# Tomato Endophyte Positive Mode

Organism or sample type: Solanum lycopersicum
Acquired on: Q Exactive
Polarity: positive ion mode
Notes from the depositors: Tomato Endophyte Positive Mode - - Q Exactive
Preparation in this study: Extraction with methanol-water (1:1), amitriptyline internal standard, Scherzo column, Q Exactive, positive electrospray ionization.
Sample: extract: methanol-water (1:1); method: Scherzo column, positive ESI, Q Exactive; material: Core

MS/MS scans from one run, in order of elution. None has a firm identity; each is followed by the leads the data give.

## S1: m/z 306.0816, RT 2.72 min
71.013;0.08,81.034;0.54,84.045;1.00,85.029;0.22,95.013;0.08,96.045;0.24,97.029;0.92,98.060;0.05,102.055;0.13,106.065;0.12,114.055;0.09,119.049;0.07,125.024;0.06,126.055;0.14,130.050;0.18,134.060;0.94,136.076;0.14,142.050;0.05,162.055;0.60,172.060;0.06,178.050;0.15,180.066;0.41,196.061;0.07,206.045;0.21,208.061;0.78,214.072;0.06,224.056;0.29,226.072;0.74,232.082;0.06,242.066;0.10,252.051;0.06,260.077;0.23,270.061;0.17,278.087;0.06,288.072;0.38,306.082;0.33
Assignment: Reads as calcium adduct ion (CaC5H20N3O9+).

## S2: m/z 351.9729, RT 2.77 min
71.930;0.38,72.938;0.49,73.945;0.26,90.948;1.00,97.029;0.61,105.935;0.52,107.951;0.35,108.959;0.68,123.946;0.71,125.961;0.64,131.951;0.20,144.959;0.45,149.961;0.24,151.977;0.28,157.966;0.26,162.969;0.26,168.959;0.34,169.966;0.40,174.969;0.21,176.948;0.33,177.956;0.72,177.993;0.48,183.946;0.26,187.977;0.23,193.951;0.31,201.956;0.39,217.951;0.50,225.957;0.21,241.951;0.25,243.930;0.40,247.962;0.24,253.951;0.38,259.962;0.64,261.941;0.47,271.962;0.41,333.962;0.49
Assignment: Reads as inorganic or metal-containing ion.

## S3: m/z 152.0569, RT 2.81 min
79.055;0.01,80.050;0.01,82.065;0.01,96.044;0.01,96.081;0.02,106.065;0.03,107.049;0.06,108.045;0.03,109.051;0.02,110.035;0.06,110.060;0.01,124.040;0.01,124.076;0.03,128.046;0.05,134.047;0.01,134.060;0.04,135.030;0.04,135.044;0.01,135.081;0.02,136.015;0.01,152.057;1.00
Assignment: The ion is C5H6N5O+.

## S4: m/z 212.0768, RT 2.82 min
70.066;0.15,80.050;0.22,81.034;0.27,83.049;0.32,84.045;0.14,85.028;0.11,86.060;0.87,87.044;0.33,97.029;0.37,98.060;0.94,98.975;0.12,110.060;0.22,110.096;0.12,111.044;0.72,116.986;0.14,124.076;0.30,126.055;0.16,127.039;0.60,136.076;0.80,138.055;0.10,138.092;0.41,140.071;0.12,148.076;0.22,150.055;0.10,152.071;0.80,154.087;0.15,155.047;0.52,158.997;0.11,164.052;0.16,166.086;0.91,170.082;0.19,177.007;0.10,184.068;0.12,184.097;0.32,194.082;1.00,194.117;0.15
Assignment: Ion formula probably C6H14NO7+. Another ion of the same compound would help confirm this.

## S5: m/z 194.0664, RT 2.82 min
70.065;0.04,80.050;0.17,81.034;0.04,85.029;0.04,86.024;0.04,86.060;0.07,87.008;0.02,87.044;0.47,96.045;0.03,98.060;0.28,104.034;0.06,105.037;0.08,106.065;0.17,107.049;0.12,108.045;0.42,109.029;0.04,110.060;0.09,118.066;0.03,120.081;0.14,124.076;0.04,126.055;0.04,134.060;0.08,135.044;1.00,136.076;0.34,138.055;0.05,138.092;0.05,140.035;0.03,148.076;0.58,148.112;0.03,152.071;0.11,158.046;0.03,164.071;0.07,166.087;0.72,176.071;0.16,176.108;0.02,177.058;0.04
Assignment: Ion formula probably C6H12NO6+. Another ion of the same compound would help confirm this.

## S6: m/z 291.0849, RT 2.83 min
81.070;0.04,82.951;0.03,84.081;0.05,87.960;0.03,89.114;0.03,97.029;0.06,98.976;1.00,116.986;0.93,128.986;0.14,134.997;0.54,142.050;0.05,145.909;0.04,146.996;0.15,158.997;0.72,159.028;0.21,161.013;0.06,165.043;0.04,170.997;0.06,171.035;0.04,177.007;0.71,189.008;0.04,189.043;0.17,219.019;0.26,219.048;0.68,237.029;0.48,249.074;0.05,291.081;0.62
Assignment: Ion formula probably C10H20KO7+. Another ion of the same compound would help confirm this. Some main peaks are unassigned, so the spectrum may be mixed.

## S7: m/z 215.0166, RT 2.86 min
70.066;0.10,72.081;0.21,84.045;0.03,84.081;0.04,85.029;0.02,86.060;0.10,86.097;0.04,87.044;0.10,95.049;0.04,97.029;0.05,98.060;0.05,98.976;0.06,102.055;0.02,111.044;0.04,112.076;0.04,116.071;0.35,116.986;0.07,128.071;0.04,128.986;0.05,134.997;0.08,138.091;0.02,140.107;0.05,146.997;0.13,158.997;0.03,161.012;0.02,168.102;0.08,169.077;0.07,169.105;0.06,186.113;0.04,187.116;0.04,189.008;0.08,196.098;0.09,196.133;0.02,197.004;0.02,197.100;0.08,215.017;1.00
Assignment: Reads as inorganic or metal-containing ion. This scan alone may not settle the call.

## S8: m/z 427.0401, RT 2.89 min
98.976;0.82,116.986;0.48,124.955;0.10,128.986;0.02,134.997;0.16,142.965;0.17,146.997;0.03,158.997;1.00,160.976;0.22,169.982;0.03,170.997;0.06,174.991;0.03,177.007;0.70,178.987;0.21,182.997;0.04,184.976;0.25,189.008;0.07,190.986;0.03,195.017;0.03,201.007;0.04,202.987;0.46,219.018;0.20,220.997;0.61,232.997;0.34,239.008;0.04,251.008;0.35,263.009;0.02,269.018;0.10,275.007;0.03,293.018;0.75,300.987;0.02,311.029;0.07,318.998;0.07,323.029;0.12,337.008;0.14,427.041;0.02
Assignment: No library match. Tentative formulas, best first: C10H21O14P2+ (96% of fragment height); C11H15N4O12S+ (100% of fragment height). If right, neutral C10H20O14P2, [M+H]+. Under C10H21O14P2+: peaks explained: 337.008 C7H15O11P2+, 323.029 C7H17O10P2+, 318.998 C7H13O10P2+, 311.029 C6H17O10P2+, 293.018 C6H15O9P2+, 269.018 C4H15O9P2+, 251.008 C4H13O8P2+, 232.997 C4H11O7P2+, 220.997 C3H11O7P2+, 219.018 C4H13O6P2+, 202.987 C3H9O6P2+, 201.007 C4H11O5P2+, 189.008 C3H11O5P2+, 184.976 C3H7O5P2+, 178.987 CH9O6P2+, 177.007 C2H11O5P2+, 170.997 C3H9O4P2+, 160.976 CH7O5P2+, 158.997 C2H9O4P2+, 142.965 CH5O4P2+, 124.955 CH3O3P2+, 116.986 H7O3P2+. Losses from the precursor: C6H8O6 to 251.008.

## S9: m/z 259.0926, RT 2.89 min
74.006;0.06,74.024;0.43 (C2H4NO2+),84.045;0.83 (C4H6NO+),84.081;0.06 (C5H10N+),85.029;0.05 (C4H5O2+),86.097;0.05 (C5H12N+),87.044;0.02,97.029;0.08 (C5H5O2+),98.984;0.19,100.022;0.66,102.055;0.02,114.055;0.12 (C5H8NO2+),115.039;0.02,118.032;0.03,127.039;0.21 (C6H7O3+),130.050;0.96 (C5H8NO3+),130.086;0.29 (C6H12NO2+),146.027;1.00,150.055;0.08 (C8H8NO2+),150.092;0.03,152.071;0.03,153.018;0.02,155.034;0.02,171.029;0.07 (C7H7O5+),178.050;0.03,181.049;0.03,184.976;0.02,195.064;0.02,196.061;0.09 (C9H10NO4+),196.097;0.14,212.055;0.03,213.070;0.34,215.081;0.02,224.056;0.08 (C10H10NO5+),241.034;0.09,242.103;0.05
Assignment: The ion is C10H15N2O6+. This scan alone may not settle the call.

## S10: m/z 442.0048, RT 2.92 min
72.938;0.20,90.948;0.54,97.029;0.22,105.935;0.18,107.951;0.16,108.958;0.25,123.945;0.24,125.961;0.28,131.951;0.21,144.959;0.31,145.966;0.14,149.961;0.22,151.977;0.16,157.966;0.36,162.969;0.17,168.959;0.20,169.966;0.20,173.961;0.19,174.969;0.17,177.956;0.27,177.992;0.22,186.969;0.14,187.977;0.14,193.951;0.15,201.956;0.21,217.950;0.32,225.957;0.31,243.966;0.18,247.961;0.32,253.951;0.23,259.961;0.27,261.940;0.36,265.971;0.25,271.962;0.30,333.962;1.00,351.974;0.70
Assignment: Reads as inorganic or metal-containing ion.

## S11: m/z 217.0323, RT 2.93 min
70.065;0.03,84.045;0.04,84.081;0.06,87.044;0.05 (C4H7O2+),88.039;0.03,97.028;0.02,98.060;0.06,126.055;0.13,130.050;0.09,154.050;0.22,155.032;0.16 (C5H8NaO4+),199.022;1.00 (C6H8NaO6+),200.055;0.10,217.033;0.15 (precursor)
Assignment: C6H10NaO7+; most likely C6H10O7 as [M+Na]+. No structure assigned. This scan alone may not settle the call.
Candidates for C6H10O7 [M+Na]+, with the chance of each: 2,3,4,5-tetrahydroxy-6-oxohexanoic acid, O=CC(O)C(O)C(O)C(O)C(=O)O: 26%; Glucuronic acid, O=C(O)C1OC(O)C(O)C(O)C1O: 6%; beta-fructuronic acid, O=C(O)C1OC(O)(CO)C(O)C1O: 3%; other: 65%

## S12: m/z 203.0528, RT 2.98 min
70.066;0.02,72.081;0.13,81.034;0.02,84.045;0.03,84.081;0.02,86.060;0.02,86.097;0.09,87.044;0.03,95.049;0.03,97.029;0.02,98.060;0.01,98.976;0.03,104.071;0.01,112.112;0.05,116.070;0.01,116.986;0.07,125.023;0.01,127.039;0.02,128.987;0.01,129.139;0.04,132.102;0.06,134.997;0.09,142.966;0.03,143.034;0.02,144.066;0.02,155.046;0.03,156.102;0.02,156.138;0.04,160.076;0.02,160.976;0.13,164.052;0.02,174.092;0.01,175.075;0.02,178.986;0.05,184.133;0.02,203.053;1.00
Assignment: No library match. Formula: undetermined. Low-mass fragments fit 98.060 C5H8NO+, 87.044 C4H7O2+, 84.045 C4H6NO+. Commonly read as 84.045 (glutamate or glutamine fragment), though other structures fit.

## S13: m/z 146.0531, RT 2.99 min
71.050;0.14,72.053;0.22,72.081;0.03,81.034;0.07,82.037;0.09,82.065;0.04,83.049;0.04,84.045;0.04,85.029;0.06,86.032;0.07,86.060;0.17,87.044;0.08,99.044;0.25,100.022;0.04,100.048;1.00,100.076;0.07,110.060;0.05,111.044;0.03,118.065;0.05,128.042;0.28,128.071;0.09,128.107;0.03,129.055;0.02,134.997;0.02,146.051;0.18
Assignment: The ion is C6H9O4+. The selected precursor is its M+1 isotope peak.

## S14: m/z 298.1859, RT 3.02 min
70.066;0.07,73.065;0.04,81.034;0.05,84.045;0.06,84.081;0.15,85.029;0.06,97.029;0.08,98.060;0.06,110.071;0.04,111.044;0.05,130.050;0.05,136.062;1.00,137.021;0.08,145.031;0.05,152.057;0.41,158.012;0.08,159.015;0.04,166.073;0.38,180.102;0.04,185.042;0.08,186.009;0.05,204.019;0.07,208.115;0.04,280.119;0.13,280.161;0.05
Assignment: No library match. Formula: undetermined. Low-mass fragments fit 98.060 C5H8NO+, 97.029 C5H5O2+, 85.029 C4H5O2+, 84.081 C5H10N+, 84.045 C4H6NO+, 70.066 C4H8N+. Commonly read as 84.081 (lysine or pipecolate immonium), though other structures fit.

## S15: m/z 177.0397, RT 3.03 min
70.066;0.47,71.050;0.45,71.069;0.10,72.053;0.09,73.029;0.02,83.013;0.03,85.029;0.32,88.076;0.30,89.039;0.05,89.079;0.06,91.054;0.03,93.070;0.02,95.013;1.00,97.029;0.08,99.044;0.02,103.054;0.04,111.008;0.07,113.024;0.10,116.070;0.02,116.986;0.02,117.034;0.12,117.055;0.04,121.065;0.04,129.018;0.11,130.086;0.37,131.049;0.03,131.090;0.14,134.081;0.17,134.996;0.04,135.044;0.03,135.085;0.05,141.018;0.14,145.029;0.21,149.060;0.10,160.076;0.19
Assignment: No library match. Formula: undetermined. Losses from the precursor: 2 H2O to 141.018. Low-mass fragments fit 113.024 C5H5O3+, 111.008 C5H3O3+, 97.029 C5H5O2+, 85.029 C4H5O2+, 71.050 C4H7O+.

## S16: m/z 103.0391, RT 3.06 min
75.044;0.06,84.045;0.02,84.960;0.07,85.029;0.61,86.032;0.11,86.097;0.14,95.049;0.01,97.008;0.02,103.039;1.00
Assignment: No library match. Formula: undetermined. Losses from the precursor: H2O to 85.029, CO to 75.044. Low-mass fragments fit 85.029 C4H5O2+, 75.044 C3H7O2+.
